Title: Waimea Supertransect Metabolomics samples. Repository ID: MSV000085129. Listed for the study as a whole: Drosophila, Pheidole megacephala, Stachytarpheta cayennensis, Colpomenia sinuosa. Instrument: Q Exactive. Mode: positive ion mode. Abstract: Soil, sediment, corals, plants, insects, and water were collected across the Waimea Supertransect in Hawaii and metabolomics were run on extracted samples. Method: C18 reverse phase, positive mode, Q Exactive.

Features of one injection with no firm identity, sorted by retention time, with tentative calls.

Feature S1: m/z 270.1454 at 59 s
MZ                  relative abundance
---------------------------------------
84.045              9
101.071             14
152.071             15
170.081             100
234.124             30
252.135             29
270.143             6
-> Ranked ion formulas (unconfirmed): C12H20N3O4+, score 0.86. If right, neutral C12H19N3O4, [M+H]+. If C12H20N3O4+: assigned ions: 252.135 C12H18N3O3+, 234.124 C12H16N3O2+, 170.081 C8H12NO3+, 152.071 C8H10NO2+, 101.071 C4H9N2O+, 84.045 C4H6NO+.

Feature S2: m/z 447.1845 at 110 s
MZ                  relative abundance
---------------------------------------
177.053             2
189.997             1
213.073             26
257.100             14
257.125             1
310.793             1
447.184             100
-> Ranked ion formulas (unconfirmed): C18H32NaO11+, score 0.11.

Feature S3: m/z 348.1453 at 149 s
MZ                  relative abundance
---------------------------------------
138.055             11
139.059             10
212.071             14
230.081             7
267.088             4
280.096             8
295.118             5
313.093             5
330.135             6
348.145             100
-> Precursor loses H2O to 330.135.

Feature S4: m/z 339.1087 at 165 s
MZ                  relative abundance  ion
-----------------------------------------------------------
173.096             26                  C12H13O+
215.071             27                  C13H11O3+
257.082             26                  C15H13O4+ (CH6O4 lost)
275.093             41                  C15H15O5+ (CH2O2 + H2O lost)
289.153             33
321.099             49                  C16H17O7+ (H2O lost)
321.141             35
321.182             100
322.139             92
339.106             99                  C16H19O8+ precursor
-> Ion formula probably C16H19O8+. This scan alone may not settle the call.
Possible structures for C16H20O9 [M+H-H2O]+ (probability): Gentiopicroside, C=CC1C2=CCOC(=O)C2=COC1OC1OC(CO)C(O)C(O)C1O: 0.20; not listed: 0.80

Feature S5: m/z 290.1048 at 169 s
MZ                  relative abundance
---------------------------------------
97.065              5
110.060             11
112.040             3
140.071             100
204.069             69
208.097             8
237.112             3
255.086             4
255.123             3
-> Ranked ion formulas (unconfirmed): C12H20NO5S+, score 0.85. If right, neutral C12H19NO5S, [M+H]+. If C12H20NO5S+: fragments: 208.097 C11H14NO3+, 204.069 C8H14NO3S+, 140.071 C7H10NO2+, 110.060 C6H8NO+, 97.065 C6H9O+.

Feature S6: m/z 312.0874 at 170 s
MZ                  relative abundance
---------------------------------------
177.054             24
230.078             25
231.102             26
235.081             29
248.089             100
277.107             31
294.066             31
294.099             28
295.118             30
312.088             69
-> Not annotated.

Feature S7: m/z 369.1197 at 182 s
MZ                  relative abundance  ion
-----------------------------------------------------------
111.044             57                  C6H7O2+
186.113             79
198.185             65
203.106             60                  C13H15O2+
231.102             61                  C14H15O3+
305.102             69                  C16H17O6+ (CH2O2 + H2O lost)
305.140             57
333.135             63
351.107             100                 C17H19O8+ (H2O lost)
351.146             61
-> Ion formula probably C17H21O9+. This ion alone may not settle the call.

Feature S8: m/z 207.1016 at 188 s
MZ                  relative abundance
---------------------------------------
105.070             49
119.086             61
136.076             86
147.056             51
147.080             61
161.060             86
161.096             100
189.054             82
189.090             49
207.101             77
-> Precursor loses CH2O2 to 161.096, C2H6O to 161.060, C2H4O2 to 147.080. Fragments with one fitting formula: 119.086 C9H11+, 105.070 C8H9+.

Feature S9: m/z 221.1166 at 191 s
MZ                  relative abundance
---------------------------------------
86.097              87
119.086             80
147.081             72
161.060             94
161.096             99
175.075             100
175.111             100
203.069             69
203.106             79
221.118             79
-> Precursor loses H2O to 203.106, CH2O2 to 175.111, C2H6O to 175.075, C2H4O2 to 161.096. Fragments with one fitting formula: 119.086 C9H11+, 86.097 C5H12N+. Often a marker: 86.097 (leucine or isoleucine immonium); isomers are possible.

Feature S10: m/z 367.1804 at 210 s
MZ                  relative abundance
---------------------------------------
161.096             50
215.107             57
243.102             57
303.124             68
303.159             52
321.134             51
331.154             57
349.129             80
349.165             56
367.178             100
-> Likely calcium adduct ion: CaC18H31O5+.

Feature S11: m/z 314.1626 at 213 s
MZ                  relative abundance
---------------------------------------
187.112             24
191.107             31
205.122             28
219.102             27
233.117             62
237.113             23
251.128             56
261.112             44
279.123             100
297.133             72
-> No annotation.

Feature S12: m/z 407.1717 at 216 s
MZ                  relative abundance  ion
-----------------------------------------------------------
147.081             25                  C10H11O+
173.096             27                  C12H13O+
297.149             29                  C19H21O3+
325.144             27                  C20H21O4+ (CH6O4 lost)
343.155             34                  C20H23O5+ (CH2O2 + H2O lost)
361.165             25                  C20H25O6+ (CH2O2 lost)
371.146             30
389.158             42
389.198             31
407.169             100                 C21H27O8+ precursor
-> C21H27O8+; most likely C21H26O8 as [M+H]+. No structure assigned. This scan alone may not settle the call.

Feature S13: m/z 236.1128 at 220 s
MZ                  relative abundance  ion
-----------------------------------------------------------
158.104             5
159.065             100                 C7H11O4+ (C2H7NO2 lost)
176.069             5
176.115             9
186.076             17                  C8H12NO4+ (CH6O2 lost)
208.105             5
218.051             5
218.083             10
218.121             11
218.160             5
-> Ion formula probably C9H18NO6+.
Possible structures for C9H14O6 [M+NH4]+ (probability): triacetin, CC(=O)OCC(COC(C)=O)OC(C)=O: 0.30; not listed: 0.70

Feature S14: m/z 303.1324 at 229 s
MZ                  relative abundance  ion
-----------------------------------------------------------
229.134             18                  C14H17N2O+ (C2H2O3 lost)
243.115             16                  C14H15N2O2+ (C2H4O2 lost)
250.152             4
257.129             100                 C15H17N2O2+ (CH2O2 lost)
257.152             5
268.162             4
285.123             69                  C16H17N2O3+ (H2O lost)
285.149             5
287.007             4
303.128             21
-> C16H19N2O4+; most likely C16H18N2O4 as [M+H]+. No structure assigned. This scan alone may not settle the call.
Possible structures for C16H18N2O4 [M+H]+ (probability): C=CC1=C(C)C(=CC2=C(C)C(CCC(=O)O)C(=O)N2)NC1=O: 0.09; C=CC1=C(C)C(=O)NC1=CC1=C(C)C(CCC(=O)O)C(=O)N1: 0.04; not listed: 0.87

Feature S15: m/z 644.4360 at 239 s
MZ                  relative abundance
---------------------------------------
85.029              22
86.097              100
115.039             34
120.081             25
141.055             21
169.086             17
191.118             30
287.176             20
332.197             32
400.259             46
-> Fragments with one fitting formula: 120.081 C8H10N+, 115.039 C5H7O3+, 86.097 C5H12N+, 85.029 C4H5O2+. Often a marker: 120.081 (phenylalanine immonium), 86.097 (leucine or isoleucine immonium); isomers are possible.

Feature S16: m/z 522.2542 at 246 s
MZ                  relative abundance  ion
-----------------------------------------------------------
83.050              41                  C5H7O+
85.029              76                  C4H5O2+
85.065              5                   C5H9O+
111.044             37                  C6H7O2+
127.039             9                   C6H7O3+
129.055             21                  C6H9O3+
153.055             3
171.065             100                 C8H11O4+
273.133             12                  C13H21O6+
-> C23H40NO12+; most likely C23H36O12 as [M+NH4]+. No structure assigned.

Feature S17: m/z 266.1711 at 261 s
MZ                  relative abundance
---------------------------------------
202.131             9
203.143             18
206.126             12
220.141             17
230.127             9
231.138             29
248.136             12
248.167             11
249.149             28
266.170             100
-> No confident match or formula.

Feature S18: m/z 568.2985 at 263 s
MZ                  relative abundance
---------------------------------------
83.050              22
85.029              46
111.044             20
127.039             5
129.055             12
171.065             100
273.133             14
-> Fragments with one fitting formula: 85.029 C4H5O2+, 83.050 C5H7O+.

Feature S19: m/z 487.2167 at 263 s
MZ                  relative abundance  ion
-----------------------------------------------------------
83.050              55                  C5H7O+
85.029              100                 C4H5O2+
109.065             6                   C7H9O+
111.044             40                  C6H7O2+
127.039             10                  C6H7O3+
129.055             26                  C6H9O3+
133.101             7                   C10H13+
159.117             7                   C12H15+
161.096             7                   C11H13O+
171.065             97                  C8H11O4+
-> Ion formula probably C23H35O11+.

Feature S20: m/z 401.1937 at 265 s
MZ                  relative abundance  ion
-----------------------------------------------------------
95.086              19                  C7H11+
119.086             24                  C9H11+
133.101             25                  C10H13+
135.081             24                  C9H11O+
145.101             19                  C11H13+
337.181             25
355.191             23
383.146             20
383.185             30                  C21H28NaO5+ (H2O lost)
401.195             100                 C21H30NaO6+ precursor
-> Ion formula probably C21H30NaO6+.

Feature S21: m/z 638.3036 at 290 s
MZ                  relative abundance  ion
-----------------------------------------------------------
87.045              28                  C4H7O2+
105.055             4
155.070             100                 C8H11O3+
173.081             14                  C8H13O4+
191.091             5
241.108             13                  C12H17O5+
259.117             24
277.128             6                   C12H21O7+
345.156             14                  C16H25O8+
363.165             5                   C16H27O9+
-> [M+NH4]+ of C28H44O15, probably CC(O)CC(=O)OC(C)CC(=O)OC(C)CC(=O)OC(C)CC(=O)OC(C)CC(=O)OC(C)CC(=O)OC(C)CC(=O)O. Likely class: Carboxylic acids and derivatives.
Possible structures for C28H44O15 [M+NH4]+ (probability): CC(O)CC(=O)OC(C)CC(=O)OC(C)CC(=O)OC(C)CC(=O)OC(C)CC(=O)OC(C)CC(=O)OC(C)CC(=O)O: 0.74; not listed: 0.26

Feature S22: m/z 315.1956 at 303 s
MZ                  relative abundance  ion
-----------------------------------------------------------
95.086              9                   C7H11+
123.117             19                  C9H15+
130.065             15
157.076             11
189.102             47
255.139             11                  C17H19O2+ (C3H8O lost)
269.154             11                  C18H21O2+ (C2H6O lost)
297.149             13
297.186             22                  C20H25O2+ (H2O lost)
315.196             100                 C20H27O3+ precursor
-> Composition C20H27O3+; not identified further.

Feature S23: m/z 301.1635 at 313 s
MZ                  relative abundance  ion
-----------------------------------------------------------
113.060             100                 C6H9O2+
130.065             6
158.060             12
-> Ion formula probably C15H25O6+. This ion alone may not settle the call.

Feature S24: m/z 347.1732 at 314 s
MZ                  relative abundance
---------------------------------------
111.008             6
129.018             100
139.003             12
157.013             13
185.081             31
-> Fragments with one fitting formula: 111.008 C5H3O3+. Ranked ion formulas (unconfirmed): C20H24N2NaO2+, score 0.08.

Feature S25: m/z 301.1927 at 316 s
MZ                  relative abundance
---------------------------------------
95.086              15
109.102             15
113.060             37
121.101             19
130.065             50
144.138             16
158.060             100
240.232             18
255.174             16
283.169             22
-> Fragments with one fitting formula: 130.065 C9H8N+, 121.101 C9H13+, 113.060 C6H9O2+, 109.102 C8H13+, 95.086 C7H11+. Often a marker: 130.065 (indole methylene); isomers are possible.

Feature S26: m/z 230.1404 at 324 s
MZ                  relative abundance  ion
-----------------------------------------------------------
82.066              3                   C5H8N+
107.061             2                   C6H7N2+
118.949             2
121.973             2
124.087             11                  C6H10N3+
130.123             12
148.087             5                   C8H10N3+ (C4H6N2 lost)
149.082             2                   C7H9N4+ (C5H7N lost)
189.113             2
230.140             100                 C12H16N5+ precursor
-> Composition C12H16N5+; not identified further. This scan alone may not settle the call.

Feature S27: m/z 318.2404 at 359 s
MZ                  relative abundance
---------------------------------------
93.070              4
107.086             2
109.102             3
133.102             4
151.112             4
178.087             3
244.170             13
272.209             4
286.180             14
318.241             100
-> Composition C18H33NNaO2+; not identified further. This ion alone may not settle the call.

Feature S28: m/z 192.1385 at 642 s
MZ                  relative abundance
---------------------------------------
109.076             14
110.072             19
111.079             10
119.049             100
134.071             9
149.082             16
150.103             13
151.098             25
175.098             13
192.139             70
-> Composition C12H18NO+; not identified further.

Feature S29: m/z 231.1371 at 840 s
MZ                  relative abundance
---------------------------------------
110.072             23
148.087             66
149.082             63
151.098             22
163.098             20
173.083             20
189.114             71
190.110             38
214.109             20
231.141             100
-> Fragments with one fitting formula: 148.087 C8H10N3+.
